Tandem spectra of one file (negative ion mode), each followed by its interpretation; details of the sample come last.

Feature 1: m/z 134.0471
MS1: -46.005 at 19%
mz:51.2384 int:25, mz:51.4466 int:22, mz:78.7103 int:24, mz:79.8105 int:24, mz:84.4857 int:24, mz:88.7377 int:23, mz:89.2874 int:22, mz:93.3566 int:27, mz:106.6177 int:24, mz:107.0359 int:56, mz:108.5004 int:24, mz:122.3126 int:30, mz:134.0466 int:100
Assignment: The ion is C5H4N5-. This scan alone may not settle the call. Some main peaks are unassigned, so the spectrum may be mixed. It comes off at 1094 s. Collision energy 35.

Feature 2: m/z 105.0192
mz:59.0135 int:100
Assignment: The ion is C3H5O4-. This scan alone may not settle the call. Estimated probability 0.98. It comes off at 1095 s. Collision energy 35.
Peak formulas, by exact mass: 59.0135 C2H3O2- (loss of CH2O2)

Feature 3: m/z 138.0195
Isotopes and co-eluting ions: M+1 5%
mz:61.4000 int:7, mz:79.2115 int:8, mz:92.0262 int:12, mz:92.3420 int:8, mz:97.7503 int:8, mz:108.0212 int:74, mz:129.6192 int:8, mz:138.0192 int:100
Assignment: C6H4NO3-; most likely C6H5NO3 as [M-H]-. No structure assigned. It comes off at 1096 s. Collision energy 35.

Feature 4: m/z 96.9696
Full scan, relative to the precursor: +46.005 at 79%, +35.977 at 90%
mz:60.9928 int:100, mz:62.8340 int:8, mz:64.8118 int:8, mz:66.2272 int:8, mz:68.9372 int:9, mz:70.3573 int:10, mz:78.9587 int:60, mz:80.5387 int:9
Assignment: CH2ClO3-; most likely CH3ClO3 as [M-H]-. No structure assigned. This scan alone may not settle the call. Estimated probability 0.77. It comes off at 1096 s. Collision energy 35.
Possible structures (probability): chloromethanetriol, OC(O)(O)Cl as [M-H]-, p=28%; Carbonic acid, O=C(O)O as [M+Cl]-, p=9%; something else, p=63%
Peak formulas, by exact mass: 60.9928 CHO3- (loss of HCl); 78.9587 CClO2- (loss of H2O)

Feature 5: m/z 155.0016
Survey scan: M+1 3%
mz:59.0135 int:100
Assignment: Ion formula probably C3H7O5S-. The call may need more than this one scan. Estimated probability 0.78. It comes off at 1096 s. Collision energy 35.
Possible structures for C3H8O5S [M-H]- (probability): LLQ, O=S(=O)(O)CC(O)CO, p=45%; 2,2-dihydroxypropane-1-sulfonic acid, CC(O)(O)CS(=O)(=O)O, p=3%; something else, p=52%
Peak formulas, by exact mass: 59.0135 C2H3O2- (loss of CH4O3S)

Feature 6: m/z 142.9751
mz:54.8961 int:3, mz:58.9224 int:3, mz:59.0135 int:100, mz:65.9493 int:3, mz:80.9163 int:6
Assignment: Ion formula probably C2H4ClO5-. This ion alone may not settle the call. Estimated probability 0.61. The spectrum may be mixed. It comes off at 1097 s. Collision energy 35.

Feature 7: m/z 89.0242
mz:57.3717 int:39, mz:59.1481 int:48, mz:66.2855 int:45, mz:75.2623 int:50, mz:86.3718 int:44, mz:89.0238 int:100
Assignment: Ion formula probably C3H5O3-. This scan alone may not settle the call. Some main peaks are unassigned, so the spectrum may be mixed. It comes off at 1098 s. Collision energy 35.

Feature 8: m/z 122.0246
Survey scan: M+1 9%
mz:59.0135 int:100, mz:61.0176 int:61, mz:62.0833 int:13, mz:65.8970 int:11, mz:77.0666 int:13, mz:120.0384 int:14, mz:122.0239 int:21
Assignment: The ion is C6H4NO2-. This scan alone may not settle the call. It comes off at 1098 s. Collision energy 35.

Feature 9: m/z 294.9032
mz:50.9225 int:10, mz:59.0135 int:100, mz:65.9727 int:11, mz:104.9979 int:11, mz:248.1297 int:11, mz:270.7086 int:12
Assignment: Probably not a sample metabolite as such: salt cluster ion, C4H6O8ClK2-. This scan alone may not settle the call. Estimated probability 0.95. It comes off at 1098 s. Collision energy 35.

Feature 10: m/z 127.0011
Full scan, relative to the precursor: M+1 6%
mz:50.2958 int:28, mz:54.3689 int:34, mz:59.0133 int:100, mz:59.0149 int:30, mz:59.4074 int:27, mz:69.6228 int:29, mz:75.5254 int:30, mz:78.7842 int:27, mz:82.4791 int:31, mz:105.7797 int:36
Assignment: Ion formula probably C3H4NaO4-. This ion alone may not settle the call. Some main peaks are unassigned, so the spectrum may be mixed. It comes off at 1098 s. Collision energy 35.

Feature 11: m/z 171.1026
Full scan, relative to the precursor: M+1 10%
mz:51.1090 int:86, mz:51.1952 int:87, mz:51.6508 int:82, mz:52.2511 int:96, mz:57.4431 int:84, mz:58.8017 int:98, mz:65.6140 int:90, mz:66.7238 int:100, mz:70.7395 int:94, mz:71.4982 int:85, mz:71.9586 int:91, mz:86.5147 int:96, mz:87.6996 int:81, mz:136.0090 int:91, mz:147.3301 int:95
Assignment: Ion formula probably C9H15O3-. This scan alone may not settle the call. Some main peaks are unassigned, so the spectrum may be mixed. It comes off at 1098 s. Collision energy 35.

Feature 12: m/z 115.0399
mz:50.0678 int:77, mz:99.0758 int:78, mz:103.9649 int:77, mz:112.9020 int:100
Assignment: The ion is C5H7O3-. This scan alone may not settle the call. Some main peaks are unassigned, so the spectrum may be mixed. The spectrum may be mixed. It comes off at 1099 s. Collision energy 35.

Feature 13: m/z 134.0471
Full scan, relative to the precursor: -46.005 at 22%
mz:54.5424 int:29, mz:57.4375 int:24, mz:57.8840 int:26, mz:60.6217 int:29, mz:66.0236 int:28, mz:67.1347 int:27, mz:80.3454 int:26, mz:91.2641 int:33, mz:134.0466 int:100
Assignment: Ion formula probably C5H4N5-. This scan alone may not settle the call. Some main peaks are unassigned, so the spectrum may be mixed. It comes off at 1100 s. Collision energy 35.

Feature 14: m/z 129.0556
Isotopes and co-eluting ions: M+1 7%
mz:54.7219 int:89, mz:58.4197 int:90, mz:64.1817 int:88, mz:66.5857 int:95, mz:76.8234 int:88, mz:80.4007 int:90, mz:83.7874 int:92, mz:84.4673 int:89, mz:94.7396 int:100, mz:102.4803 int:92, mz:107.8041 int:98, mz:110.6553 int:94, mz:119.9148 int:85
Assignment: Ion formula probably C6H9O3-. This scan alone may not settle the call. Some main peaks are unassigned, so the spectrum may be mixed. It comes off at 1100 s. Collision energy 35.

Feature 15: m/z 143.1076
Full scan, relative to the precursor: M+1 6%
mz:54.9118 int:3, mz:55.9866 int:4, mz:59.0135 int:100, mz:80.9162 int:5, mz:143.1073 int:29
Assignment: C8H15O2-; most likely C8H16O2 as [M-H]-. No structure assigned. Estimated probability 0.79. It comes off at 1101 s. Collision energy 35.
Possible structures for C8H16O2 [M-H]- (probability): Hexyl acetate, CCCCCCOC(C)=O, p=15%; octanoate, CCCCCCCC(=O)O, p=10%; something else, p=75%
Peak formulas, by exact mass: 59.0135 C2H3O2- (loss of C6H12); 143.1073 C8H15O2- (precursor)

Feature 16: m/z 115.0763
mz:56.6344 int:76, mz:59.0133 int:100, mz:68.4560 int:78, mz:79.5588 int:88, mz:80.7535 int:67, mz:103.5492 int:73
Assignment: The ion is C6H11O2-. This scan alone may not settle the call. Some main peaks are unassigned, so the spectrum may be mixed. The spectrum may be mixed. It comes off at 1102 s. Collision energy 35.

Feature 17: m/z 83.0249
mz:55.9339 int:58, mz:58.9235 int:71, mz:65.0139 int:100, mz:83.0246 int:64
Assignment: Ion formula probably C3H3N2O-. This scan alone may not settle the call. It comes off at 1102 s. Collision energy 35.

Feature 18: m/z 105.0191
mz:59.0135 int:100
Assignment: The ion is C3H5O4-. This scan alone may not settle the call. Estimated probability 0.98. It comes off at 1102 s. Collision energy 35.
Peak formulas, by exact mass: 59.0135 C2H3O2- (loss of CH2O2)

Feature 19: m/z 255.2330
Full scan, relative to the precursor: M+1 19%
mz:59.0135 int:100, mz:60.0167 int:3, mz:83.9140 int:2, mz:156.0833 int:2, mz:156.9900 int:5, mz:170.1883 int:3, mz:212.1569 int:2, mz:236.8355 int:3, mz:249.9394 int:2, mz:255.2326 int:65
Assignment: The ion is C16H31O2-. This scan alone may not settle the call. Estimated probability 0.98. It comes off at 1103 s. Collision energy 35.
Possible structures for C16H32O2 [M-H]- (probability): Tetradecyl acetate, CCCCCCCCCCCCCCOC(C)=O, p=22%; tetradecan-2-yl acetate, CCCCCCCCCCCCC(C)OC(C)=O, p=4%; something else, p=74%
Peak formulas, by exact mass: 59.0135 C2H3O2-; 255.2326 C16H31O2- (precursor)

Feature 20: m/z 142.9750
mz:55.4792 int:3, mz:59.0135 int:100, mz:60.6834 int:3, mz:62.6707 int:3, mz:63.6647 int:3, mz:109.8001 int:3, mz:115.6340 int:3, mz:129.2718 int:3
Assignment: Ion formula probably C2H4ClO5-. This ion alone may not settle the call. Estimated probability 0.84. The spectrum may be mixed. It comes off at 1103 s. Collision energy 35.

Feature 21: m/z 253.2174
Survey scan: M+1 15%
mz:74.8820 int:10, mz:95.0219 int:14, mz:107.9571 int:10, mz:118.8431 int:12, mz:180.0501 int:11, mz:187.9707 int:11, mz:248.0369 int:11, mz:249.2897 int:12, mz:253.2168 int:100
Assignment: Ion formula probably C16H29O2-. It comes off at 1103 s. Collision energy 35.

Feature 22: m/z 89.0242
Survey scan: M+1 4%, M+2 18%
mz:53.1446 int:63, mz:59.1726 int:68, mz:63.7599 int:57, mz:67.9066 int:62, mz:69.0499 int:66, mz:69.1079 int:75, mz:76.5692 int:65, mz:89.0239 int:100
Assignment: Ion formula probably C3H5O3-. This scan alone may not settle the call. Some main peaks are unassigned, so the spectrum may be mixed. It comes off at 1103 s. Collision energy 35.

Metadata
Organism: Vibrio cholerae
MS platform: Thermo Fusion Orbitrap
Study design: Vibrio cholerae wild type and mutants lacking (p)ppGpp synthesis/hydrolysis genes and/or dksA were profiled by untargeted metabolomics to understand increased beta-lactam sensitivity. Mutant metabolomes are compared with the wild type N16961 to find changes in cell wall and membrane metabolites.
Sample: strain: N16961 background; material: bacterial cells; method: hilic neg; factor: mutanat; sample source: Bacterial origin
Project: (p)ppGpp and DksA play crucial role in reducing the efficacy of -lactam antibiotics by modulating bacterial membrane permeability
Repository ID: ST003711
